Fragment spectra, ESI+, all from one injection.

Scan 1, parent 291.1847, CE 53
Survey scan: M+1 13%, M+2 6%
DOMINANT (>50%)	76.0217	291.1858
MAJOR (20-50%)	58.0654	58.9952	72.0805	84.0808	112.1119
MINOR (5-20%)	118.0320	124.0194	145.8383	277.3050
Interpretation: Low-mass fragments fit 112.1119 C7H14N+, 84.0808 C5H10N+, 72.0805 C4H10N+, 58.0654 C3H8N+. Often a marker: 84.0808 (lysine or pipecolate immonium); isomers are possible. Retention 1113 s.

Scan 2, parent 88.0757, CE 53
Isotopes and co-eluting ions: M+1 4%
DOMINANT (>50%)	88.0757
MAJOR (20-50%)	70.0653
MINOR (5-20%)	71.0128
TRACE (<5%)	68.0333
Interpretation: Ion C4H10NO+, likely [M+H]+ of C4H9NO; structure open. Retention 1109 s.
Possible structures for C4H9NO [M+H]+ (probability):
- 2-(1-Aziridinyl)ethanol, OCCN1CC1, p=0.26
- 2-aminobut-3-en-2-ol, C=CC(C)(N)O, p=0.04
- 3-aminobut-3-en-2-ol, C=C(N)C(C)O, p=0.04
- something else, p=0.66
Fragment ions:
- m/z 70.0653 C4H8N+ (H2O lost)
- m/z 88.0757 C4H10NO+ precursor

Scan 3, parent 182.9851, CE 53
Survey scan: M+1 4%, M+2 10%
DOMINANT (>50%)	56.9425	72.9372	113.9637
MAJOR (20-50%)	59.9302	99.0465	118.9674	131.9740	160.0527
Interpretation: Likely inorganic or metal-containing ion. Retention 1109 s.

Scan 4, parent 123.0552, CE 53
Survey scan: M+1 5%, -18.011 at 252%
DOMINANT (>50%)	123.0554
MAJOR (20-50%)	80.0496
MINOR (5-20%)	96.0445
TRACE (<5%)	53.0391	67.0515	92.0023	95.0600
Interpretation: Likely Nicotinamide, NC(=O)c1cccnc1 (C6H6N2O, [M+H]+). Likely class: Pyridines and derivatives. Retention 1109 s.
Possible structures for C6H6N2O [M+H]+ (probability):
- Nicotinamide, NC(=O)c1cccnc1, p=0.89
- Isonicotinamide, NC(=O)c1ccncc1, p=0.04
- something else, p=0.07
Fragment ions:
- m/z 53.0391 C4H5+ (C2H2N2O lost)
- m/z 80.0496 C5H6N+ (HNCO lost)
- m/z 95.0600 C5H7N2+ (CO lost)
- m/z 96.0445 C5H6NO+ (HCN lost)
- m/z 123.0554 C6H7N2O+ precursor

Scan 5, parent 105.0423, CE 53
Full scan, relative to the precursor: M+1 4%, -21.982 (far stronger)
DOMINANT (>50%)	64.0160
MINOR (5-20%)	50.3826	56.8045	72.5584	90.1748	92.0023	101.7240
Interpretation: Ion formula C4H6N2Na+; adduct and structure open. Another ion of the same compound would help confirm this. Retention 1109 s.
Fragment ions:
- m/z 64.0160 C2H3NNa+ (C2H3N lost)

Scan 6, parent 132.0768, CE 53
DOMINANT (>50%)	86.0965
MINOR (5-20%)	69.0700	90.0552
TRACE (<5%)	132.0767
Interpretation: Ion formula C4H10N3O2+; adduct and structure open. Much of the strong signal is not assigned to this ion. The spectrum may be mixed. Retention 1113 s.

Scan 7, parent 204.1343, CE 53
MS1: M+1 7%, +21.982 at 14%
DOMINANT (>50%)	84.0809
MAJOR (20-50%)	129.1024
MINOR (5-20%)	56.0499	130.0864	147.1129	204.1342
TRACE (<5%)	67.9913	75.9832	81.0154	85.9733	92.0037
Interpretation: Tentatively GK dipeptide, NCCCCC(NC(=O)CN)C(=O)O or a related isomer (C8H17N3O3, [M+H]+). Likely class: Carboxylic acids and derivatives. Retention 1112 s.
Possible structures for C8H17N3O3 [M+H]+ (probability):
- GK dipeptide, NCCCCC(NC(=O)CN)C(=O)O, p=0.51
- lysylglycine, NCCCCC(N)C(=O)NCC(=O)O, p=0.10
- something else, p=0.39
Fragment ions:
- m/z 56.0499 C3H6N+ (C5H12N2O3 lost)
- m/z 84.0809 C5H10N+ (C3H8N2O3 lost)
- m/z 129.1024 C6H13N2O+ (C2H5NO2 lost)
- m/z 130.0864 C6H12NO2+ (C2H6N2O lost)
- m/z 147.1129 C6H15N2O2+ (C2H3NO lost)
- m/z 204.1342 C8H18N3O3+ precursor

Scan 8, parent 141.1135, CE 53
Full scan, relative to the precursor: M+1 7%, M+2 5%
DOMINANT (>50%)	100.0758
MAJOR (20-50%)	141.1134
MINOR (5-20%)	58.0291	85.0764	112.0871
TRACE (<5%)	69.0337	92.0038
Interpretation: Ion formula C6H13N4+; adduct and structure open. Retention 1112 s.

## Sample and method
Mass spectrometer: Thermo Q Exactive Orbitrap
Preparation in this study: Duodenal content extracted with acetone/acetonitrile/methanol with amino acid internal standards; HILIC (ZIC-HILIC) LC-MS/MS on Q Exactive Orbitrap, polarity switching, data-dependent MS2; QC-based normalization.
This injection: run type: pooled QC; chromatography: HILIC; Merck SeQuant ZIC-HILIC (150 x 2.1 mm, 5 µm); material: Duodenum
Study: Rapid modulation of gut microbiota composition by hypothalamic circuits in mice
